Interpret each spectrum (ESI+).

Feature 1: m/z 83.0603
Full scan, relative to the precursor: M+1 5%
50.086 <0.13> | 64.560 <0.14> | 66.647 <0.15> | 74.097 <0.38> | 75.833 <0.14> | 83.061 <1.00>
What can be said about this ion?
The ion is C4H7N2+. A better scan would help confirm this. RT 1197 s. CE 53.

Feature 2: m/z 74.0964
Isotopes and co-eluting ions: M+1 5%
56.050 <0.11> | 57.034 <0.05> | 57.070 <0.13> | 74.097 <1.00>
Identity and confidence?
The ion is C4H12N+. RT 1197 s. CE 53.

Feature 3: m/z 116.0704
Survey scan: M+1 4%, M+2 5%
70.065 <1.00> "C4H8N+" | 71.013 <0.07> "C3H3O2+" | 116.071 <0.14> "C5H10NO2+ (precursor)"
Best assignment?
Tentatively Proline, O=C(O)C1CCCN1 (C5H9NO2, [M+H]+). RT 1197 s. CE 53.
Chance of each structure for C5H9NO2 [M+H]+: Proline, O=C(O)C1CCCN1, p=0.59 | other, p=0.41

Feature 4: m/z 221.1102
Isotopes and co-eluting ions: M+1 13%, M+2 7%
56.965 <0.12> | 60.056 <0.08> | 62.006 <0.09> "CH4NS+" | 64.095 <0.07> | 71.990 <0.14> "C2H2NS+" | 90.037 <0.30> "C3H8NS+" | 105.070 <0.10> "C8H9+" | 147.092 <0.08> "C9H11N2+" | 221.111 <1.00> "C12H17N2S+ (precursor)"
What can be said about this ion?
Tentatively Xylazine, Cc1cccc(C)c1NC1=NCCCS1 (C12H16N2S, [M+H]+). Class: Benzene and substituted derivatives. RT 1198 s. CE 53.
Chance of each structure for C12H16N2S [M+H]+: Xylazine, Cc1cccc(C)c1NC1=NCCCS1, p=0.64 | other, p=0.36

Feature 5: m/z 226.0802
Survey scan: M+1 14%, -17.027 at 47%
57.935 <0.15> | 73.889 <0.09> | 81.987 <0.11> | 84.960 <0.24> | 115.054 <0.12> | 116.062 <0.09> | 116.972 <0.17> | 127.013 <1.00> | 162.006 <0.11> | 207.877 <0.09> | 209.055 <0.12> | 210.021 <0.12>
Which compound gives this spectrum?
Best ion formula, uncertain: C12H15ClNO+. What was isolated is the M+2 isotope of that ion. RT 1198 s. CE 53.

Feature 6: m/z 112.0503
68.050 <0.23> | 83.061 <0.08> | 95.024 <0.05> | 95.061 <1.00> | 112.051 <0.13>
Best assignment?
The ion is C4H6N3O+. Much of the strong signal is not assigned to this ion. The spectrum may be mixed. RT 1198 s. CE 53.

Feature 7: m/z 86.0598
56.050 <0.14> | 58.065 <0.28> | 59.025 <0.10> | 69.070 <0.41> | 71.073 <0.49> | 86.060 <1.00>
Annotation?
C4H8NO+; most likely C4H7NO as [M+H]+. No structure assigned. The spectrum may be mixed. RT 1198 s. CE 53.

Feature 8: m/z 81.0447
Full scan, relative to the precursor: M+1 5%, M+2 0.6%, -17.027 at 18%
50.600 <0.04> | 53.998 <0.09> | 54.034 <1.00> "C3H4N+" | 74.386 <0.05> | 81.045 <0.46> "C4H5N2+ (precursor)"
Identity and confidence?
C4H5N2+; most likely C4H4N2 as [M+H]+. No structure assigned. RT 1201 s. CE 53.
Chance of each structure for C4H4N2 [M+H]+: Pyrimidine, c1cncnc1, p=0.29 | Pyridazine, c1ccnnc1, p=0.07 | Pyrazine, c1cnccn1, p=0.07 | other, p=0.57

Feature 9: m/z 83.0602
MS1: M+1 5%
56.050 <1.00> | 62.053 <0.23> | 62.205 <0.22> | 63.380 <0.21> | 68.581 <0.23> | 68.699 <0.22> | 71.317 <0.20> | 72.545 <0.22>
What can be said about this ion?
The ion is C4H7N2+. A better scan would help confirm this. Much of the strong signal is not assigned to this ion. RT 1201 s. CE 53.

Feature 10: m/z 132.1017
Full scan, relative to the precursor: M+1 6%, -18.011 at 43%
58.388 <0.12> | 58.860 <0.08> | 71.385 <0.10> | 86.097 <1.00> "C5H12N+" | 87.980 <0.10> | 125.730 <0.11>
Identity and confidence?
The ion is C6H14NO2+. RT 1201 s. CE 53.
Chance of each structure for C6H13NO2 [M+H]+: Isoleucine, CCC(C)C(N)C(=O)O, p=0.06 | Leucine, CC(C)CC(N)C(=O)O, p=0.06 | other, p=0.88

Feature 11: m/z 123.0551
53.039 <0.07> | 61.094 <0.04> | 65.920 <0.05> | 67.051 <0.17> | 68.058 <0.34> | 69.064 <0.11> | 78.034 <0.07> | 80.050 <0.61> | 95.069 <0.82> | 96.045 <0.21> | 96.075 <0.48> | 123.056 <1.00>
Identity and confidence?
The ion is C6H7N2O+. The spectrum may be mixed. RT 1201 s. CE 53.

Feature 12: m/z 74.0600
56.050 <1.00> "C3H6N+" | 57.034 <0.36> "C3H5O+" | 57.070 <0.94> | 58.065 <0.07> | 74.060 <0.64> "C3H8NO+ (precursor)"
What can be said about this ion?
C3H8NO+; most likely C3H7NO as [M+H]+. No structure assigned. The spectrum may be mixed. RT 1201 s. CE 53.
Chance of each structure for C3H7NO [M+H]+: Aminoacetone, CC(=O)CN, p=0.51 | other, p=0.49

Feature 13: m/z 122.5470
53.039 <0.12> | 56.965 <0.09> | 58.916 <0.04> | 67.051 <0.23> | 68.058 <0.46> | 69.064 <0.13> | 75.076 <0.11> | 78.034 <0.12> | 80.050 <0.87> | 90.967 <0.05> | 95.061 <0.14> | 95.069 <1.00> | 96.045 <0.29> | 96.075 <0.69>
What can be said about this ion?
No confident formula. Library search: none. RT 1201 s. CE 53.

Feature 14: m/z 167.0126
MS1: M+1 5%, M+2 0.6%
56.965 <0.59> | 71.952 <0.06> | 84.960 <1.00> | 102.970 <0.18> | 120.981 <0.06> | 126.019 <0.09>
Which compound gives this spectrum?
Reads as calcium adduct ion (CaC5H7N2O2+). RT 1204 s. CE 53.

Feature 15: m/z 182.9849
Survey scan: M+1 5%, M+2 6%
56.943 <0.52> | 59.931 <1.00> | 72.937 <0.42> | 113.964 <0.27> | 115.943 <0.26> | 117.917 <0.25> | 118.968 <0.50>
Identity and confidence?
Likely inorganic or metal-containing ion. RT 1204 s. CE 53.

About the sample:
Source: Rattus norvegicus
Instrument: Thermo Q Exactive Orbitrap
Preparation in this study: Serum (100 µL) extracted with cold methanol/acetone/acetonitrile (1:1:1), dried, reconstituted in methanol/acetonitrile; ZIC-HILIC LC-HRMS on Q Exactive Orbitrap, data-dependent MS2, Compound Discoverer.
Time: 3 weeks treatment
Material: serum
Treatment: fluoxetine
Dose: 15 mg/kg/day
Health: control (group housed)
Dataset: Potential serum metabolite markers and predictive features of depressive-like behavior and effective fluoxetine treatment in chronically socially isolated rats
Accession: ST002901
